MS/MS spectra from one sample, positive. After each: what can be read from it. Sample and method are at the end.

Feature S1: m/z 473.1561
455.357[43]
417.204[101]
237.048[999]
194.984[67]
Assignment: Unassigned. RT = 83.3 min

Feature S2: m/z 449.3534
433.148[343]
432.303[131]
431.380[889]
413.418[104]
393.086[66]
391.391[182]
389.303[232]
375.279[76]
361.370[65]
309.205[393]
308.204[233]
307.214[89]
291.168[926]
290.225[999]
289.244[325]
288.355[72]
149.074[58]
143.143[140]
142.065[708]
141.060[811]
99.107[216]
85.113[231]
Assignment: By mass alone: 143.143 C9H19O+, 142.065 C10H8N+. RT = 83.3 min

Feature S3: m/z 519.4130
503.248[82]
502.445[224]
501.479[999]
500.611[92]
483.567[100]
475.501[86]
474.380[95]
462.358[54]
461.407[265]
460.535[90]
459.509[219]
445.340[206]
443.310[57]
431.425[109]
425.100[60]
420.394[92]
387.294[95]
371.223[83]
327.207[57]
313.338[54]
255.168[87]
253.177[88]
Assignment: Tentative composition C31H55N2O4+. This scan alone may not settle the call. RT = 83.4 min

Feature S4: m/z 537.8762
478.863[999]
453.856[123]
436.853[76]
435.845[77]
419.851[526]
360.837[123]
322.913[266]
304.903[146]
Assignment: Reads as inorganic or metal-containing ion. RT = 83.5 min

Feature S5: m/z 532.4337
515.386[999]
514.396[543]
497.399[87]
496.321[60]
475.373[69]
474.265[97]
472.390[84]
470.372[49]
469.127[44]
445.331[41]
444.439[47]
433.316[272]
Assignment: Tentative composition C33H58NO4+. This scan alone may not settle the call. Some main peaks are unassigned, so the spectrum may be mixed. RT = 83.5 min

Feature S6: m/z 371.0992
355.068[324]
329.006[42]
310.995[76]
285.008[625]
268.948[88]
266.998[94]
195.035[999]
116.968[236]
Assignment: Reads as siloxane background ion. RT = 84.2 min

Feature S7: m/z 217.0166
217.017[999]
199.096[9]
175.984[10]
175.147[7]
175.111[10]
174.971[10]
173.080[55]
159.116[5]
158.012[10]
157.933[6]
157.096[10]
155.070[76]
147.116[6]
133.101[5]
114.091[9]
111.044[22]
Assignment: Losses from the precursor: C3H6 to 174.971. By mass alone: 111.044 C6H7O2+. RT = 84.2 min

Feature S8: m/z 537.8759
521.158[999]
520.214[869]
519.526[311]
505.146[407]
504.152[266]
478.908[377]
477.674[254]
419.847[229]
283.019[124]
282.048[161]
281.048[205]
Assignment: Reads as inorganic or metal-containing ion. This scan alone may not settle the call. RT = 84.5 min

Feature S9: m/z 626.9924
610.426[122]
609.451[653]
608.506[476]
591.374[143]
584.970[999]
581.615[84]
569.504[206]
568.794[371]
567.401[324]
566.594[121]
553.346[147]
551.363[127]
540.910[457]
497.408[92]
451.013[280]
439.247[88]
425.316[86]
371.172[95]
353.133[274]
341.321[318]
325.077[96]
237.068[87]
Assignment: Reads as inorganic or metal-containing ion. This scan alone may not settle the call. RT = 84.9 min

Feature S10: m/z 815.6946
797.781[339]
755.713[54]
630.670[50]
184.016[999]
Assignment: Tentative composition C47H96N2O6P+. This scan alone may not settle the call. RT = 84.9 min

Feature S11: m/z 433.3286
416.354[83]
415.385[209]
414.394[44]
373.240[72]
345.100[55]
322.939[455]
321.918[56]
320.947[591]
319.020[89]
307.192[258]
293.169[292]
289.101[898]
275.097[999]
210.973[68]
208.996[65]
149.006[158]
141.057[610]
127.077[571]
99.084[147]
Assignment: Tentative composition C27H45O4+. This scan alone may not settle the call. Some main peaks are unassigned, so the spectrum may be mixed. RT = 85.2 min

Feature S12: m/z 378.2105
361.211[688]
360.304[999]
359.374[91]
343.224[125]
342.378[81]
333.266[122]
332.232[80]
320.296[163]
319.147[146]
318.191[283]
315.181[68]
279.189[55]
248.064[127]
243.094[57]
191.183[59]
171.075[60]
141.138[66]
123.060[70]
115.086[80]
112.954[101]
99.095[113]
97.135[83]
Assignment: Losses from the precursor: C2H4O2 to 318.191. By mass alone: 171.075 C7H11N2O3+, 141.138 C8H17N2+, 115.086 C5H11N2O+. RT = 85.3 min

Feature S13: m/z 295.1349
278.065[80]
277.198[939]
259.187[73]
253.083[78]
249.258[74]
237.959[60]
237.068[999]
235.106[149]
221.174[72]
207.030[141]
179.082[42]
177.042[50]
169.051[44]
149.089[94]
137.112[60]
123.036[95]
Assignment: Reads as siloxane background ion. This scan alone may not settle the call. RT = 85.4 min

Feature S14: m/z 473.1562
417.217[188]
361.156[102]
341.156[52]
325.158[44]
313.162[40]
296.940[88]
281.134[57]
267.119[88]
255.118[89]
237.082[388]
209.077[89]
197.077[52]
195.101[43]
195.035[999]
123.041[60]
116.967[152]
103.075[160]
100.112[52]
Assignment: By mass alone: 103.075 C5H11O2+, 100.112 C6H14N+. RT = 85.4 min

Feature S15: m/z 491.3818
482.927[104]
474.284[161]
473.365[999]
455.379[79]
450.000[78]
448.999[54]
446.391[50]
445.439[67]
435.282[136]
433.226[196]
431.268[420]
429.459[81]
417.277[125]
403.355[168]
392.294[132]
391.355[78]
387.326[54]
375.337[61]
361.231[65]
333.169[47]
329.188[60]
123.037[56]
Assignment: Tentative composition C29H51N2O4+. This scan alone may not settle the call. RT = 85.8 min

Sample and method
Organism: Mus musculus
Acquired on: LTQ Orbitrap Velos Pro
Time: 1 days
Method: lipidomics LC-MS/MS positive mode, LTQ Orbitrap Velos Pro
Material: lung
Dataset: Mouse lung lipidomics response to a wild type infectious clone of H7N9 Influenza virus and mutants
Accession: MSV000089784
